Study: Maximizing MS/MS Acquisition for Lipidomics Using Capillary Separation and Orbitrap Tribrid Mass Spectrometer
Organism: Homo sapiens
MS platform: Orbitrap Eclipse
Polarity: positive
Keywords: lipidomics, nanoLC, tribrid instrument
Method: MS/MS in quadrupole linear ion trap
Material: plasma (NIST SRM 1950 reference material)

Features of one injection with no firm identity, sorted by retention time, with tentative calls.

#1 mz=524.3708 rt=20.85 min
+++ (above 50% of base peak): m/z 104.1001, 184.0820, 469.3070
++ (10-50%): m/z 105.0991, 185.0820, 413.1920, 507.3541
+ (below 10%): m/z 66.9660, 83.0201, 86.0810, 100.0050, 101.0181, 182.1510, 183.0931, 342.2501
Tentative composition C26H55NO7P+. This scan alone may not settle the call. Some main peaks are unassigned, so the spectrum may be mixed.

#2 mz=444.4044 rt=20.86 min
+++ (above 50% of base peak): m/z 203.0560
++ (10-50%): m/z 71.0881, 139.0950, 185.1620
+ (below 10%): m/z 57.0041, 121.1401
The ion is C26H54NO4+. This scan alone may not settle the call.

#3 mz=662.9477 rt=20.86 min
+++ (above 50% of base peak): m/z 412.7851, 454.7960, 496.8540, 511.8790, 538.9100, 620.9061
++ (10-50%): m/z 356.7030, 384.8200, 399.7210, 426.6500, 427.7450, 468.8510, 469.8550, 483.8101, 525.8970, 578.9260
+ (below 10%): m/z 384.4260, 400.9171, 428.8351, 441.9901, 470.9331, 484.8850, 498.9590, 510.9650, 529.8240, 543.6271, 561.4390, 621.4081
Likely inorganic or metal-containing ion. Confidence 0.65.

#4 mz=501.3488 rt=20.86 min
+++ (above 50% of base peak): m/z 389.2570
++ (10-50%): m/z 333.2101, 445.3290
The ion is C31H50O3P+. This scan alone may not settle the call.

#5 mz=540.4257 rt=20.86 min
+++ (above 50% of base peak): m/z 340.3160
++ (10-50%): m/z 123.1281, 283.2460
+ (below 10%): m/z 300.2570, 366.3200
Tentative composition C31H58NO6+.

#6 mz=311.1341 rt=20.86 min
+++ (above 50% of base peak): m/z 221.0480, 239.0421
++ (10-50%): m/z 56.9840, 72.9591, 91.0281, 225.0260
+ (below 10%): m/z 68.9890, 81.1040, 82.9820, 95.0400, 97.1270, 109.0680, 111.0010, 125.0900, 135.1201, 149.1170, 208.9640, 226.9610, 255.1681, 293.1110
Likely siloxane background ion. This scan alone may not settle the call. Confidence 0.93.

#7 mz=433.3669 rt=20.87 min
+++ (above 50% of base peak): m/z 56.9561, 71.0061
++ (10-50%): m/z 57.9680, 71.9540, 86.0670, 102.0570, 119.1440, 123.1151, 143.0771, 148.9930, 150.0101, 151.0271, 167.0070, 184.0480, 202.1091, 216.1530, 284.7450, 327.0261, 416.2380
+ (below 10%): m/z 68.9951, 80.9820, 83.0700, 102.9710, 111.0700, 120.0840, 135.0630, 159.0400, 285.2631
Tentative composition C28H49O3+. This scan alone may not settle the call. Some main peaks are unassigned, so the spectrum may be mixed.

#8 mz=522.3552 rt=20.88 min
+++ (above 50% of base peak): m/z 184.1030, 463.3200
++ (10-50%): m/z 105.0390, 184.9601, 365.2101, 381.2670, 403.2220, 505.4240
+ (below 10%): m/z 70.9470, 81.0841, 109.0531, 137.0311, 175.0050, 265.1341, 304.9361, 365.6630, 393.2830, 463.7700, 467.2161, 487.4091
The ion is C26H53NO7P+. This scan alone may not settle the call. Some main peaks are unassigned, so the spectrum may be mixed.

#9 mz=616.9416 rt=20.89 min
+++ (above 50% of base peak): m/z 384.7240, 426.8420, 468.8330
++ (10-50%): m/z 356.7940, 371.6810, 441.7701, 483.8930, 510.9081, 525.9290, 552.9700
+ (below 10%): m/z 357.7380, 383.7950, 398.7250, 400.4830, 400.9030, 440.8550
Likely inorganic or metal-containing ion. Confidence 0.65.

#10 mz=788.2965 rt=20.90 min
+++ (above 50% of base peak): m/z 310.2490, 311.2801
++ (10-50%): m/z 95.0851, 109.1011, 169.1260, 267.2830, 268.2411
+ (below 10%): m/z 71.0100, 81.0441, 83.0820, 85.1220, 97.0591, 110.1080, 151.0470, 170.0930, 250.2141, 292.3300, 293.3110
Tentative composition C35H50NO19+. Confidence 0.54.
Annotated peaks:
  109.1011: C8H13+
  95.0851: C7H11+

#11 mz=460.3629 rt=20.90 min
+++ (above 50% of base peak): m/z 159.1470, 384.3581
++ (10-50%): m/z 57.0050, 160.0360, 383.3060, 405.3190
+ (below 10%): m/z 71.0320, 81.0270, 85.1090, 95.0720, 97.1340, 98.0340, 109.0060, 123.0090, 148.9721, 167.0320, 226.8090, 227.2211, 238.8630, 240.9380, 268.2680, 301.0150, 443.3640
Tentative composition C25H50NO6+. Confidence 0.56.
Annotated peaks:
  405.3190: C22H45O6+ (loss of C3H5N)

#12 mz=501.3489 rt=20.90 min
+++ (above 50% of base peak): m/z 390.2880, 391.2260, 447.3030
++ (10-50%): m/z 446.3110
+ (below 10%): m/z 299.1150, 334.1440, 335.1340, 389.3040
The ion is C31H50O3P+. This scan alone may not settle the call.

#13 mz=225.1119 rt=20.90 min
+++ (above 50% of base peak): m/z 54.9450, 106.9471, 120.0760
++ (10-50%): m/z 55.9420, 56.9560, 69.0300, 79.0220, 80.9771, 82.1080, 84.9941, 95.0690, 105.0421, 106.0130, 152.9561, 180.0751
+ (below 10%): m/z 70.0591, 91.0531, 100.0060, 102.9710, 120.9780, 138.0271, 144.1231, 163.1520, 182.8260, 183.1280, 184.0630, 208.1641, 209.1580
The ion is C12H17O4+. This scan alone may not settle the call. Some main peaks are unassigned, so the spectrum may be mixed.

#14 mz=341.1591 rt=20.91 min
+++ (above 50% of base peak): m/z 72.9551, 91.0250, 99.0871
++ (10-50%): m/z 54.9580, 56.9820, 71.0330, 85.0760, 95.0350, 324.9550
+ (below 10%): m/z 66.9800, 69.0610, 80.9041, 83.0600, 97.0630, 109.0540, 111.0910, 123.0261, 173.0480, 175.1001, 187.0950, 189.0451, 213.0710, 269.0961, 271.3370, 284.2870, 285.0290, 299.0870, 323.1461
No annotation.

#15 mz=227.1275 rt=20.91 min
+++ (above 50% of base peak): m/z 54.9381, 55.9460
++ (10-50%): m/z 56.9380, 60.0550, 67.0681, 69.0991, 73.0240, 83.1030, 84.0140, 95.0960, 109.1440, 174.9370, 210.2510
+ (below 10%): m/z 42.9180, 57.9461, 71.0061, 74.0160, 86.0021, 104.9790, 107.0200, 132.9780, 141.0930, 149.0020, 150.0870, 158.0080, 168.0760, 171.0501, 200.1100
The ion is C12H19O4+. This scan alone may not settle the call. Some main peaks are unassigned, so the spectrum may be mixed.
